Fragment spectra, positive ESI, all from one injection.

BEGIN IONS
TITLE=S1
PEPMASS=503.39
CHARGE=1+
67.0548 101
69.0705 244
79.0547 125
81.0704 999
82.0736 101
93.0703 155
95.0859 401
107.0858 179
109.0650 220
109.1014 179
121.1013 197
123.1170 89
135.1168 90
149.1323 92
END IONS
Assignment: Tentative composition C31H52NO4+. The selected precursor is its M+1 isotope peak. (p = 0.75). RT 8.3 min.

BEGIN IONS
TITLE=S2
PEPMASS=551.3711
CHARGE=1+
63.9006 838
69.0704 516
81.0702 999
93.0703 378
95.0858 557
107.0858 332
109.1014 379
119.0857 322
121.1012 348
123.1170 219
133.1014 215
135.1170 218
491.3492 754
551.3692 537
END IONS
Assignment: Low-mass fragments fit 119.0857 C9H11+, 109.1014 C8H13+, 107.0858 C8H11+, 95.0858 C7H11+, 93.0703 C7H9+, 81.0702 C6H9+, 69.0704 C5H9+. RT 8.3 min.

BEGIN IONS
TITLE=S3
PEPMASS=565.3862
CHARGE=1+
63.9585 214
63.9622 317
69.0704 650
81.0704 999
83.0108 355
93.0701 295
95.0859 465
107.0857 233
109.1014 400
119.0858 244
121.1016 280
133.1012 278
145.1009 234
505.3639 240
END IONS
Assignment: Low-mass fragments fit 119.0858 C9H11+, 109.1014 C8H13+, 107.0857 C8H11+, 95.0859 C7H11+, 93.0701 C7H9+, 81.0704 C6H9+, 69.0704 C5H9+. RT 8.3 min.

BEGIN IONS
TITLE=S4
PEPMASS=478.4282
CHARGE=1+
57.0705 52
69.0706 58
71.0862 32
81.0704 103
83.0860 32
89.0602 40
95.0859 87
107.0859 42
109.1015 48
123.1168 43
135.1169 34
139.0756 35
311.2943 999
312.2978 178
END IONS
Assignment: Low-mass fragments fit 95.0859 C7H11+, 81.0704 C6H9+, 69.0706 C5H9+, 57.0705 C4H9+. RT 8.4 min.

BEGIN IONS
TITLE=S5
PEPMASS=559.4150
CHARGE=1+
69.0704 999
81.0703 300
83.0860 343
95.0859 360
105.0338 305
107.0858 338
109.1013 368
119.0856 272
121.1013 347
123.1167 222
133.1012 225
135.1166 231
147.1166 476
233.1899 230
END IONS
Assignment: Low-mass fragments fit 119.0856 C9H11+, 109.1013 C8H13+, 107.0858 C8H11+, 95.0859 C7H11+, 83.0860 C6H11+, 81.0703 C6H9+, 69.0704 C5H9+. RT 8.9 min.

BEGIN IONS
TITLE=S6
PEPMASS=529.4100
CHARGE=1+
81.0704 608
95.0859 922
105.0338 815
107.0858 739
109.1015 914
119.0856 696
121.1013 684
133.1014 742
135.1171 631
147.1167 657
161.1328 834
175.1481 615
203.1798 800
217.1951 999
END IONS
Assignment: Low-mass fragments fit 161.1328 C12H17+, 119.0856 C9H11+, 109.1015 C8H13+, 107.0858 C8H11+, 95.0859 C7H11+, 81.0704 C6H9+. RT 9.0 min.

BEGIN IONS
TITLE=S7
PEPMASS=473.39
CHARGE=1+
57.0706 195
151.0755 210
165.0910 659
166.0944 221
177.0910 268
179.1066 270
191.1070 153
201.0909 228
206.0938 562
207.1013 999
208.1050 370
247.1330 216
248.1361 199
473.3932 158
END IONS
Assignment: Tentative composition C31H51O3+. The selected precursor is its M+2 isotope peak. (p = 0.66). RT 9.3 min.

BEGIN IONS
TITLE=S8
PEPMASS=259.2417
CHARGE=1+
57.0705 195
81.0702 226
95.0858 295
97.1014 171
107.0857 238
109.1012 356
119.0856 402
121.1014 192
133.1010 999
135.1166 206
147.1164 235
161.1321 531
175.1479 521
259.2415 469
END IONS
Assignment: Low-mass fragments fit 119.0856 C9H11+, 109.1012 C8H13+, 107.0857 C8H11+, 97.1014 C7H13+, 95.0858 C7H11+, 81.0702 C6H9+, 57.0705 C4H9+. RT 9.9 min.

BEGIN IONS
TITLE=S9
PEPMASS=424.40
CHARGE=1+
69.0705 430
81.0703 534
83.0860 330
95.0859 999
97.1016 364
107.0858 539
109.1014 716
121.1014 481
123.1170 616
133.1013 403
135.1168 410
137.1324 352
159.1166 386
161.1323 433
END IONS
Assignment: Tentative composition C31H51+. The selected precursor is its M+1 isotope peak. (p = 0.57). RT 9.9 min.

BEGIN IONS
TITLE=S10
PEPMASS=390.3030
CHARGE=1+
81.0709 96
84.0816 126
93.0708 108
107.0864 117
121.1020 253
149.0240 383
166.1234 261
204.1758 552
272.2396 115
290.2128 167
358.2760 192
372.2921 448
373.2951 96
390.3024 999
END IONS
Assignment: Low-mass fragments fit 166.1234 C10H16NO+. RT 10.6 min.

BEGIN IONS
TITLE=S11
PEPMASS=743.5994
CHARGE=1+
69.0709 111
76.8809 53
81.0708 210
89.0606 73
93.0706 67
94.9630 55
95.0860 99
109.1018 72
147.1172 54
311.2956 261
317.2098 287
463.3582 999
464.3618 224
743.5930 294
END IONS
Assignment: Low-mass fragments fit 109.1018 C8H13+, 95.0860 C7H11+. RT 10.6 min.

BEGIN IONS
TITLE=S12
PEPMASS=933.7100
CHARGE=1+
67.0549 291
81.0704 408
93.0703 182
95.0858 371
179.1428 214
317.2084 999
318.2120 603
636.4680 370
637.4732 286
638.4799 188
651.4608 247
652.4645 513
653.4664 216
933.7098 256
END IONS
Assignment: Low-mass fragments fit 95.0858 C7H11+, 93.0703 C7H9+, 81.0704 C6H9+, 67.0549 C5H7+. RT 10.7 min.

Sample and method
Species: Euphorbiaceae
Instrument: Q-Exactive Plus
Preparation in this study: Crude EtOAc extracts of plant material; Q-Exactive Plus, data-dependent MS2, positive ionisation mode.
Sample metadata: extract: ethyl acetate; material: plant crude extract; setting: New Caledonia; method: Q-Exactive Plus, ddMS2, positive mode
Title: New Caledonian Euphorbiaceae part1
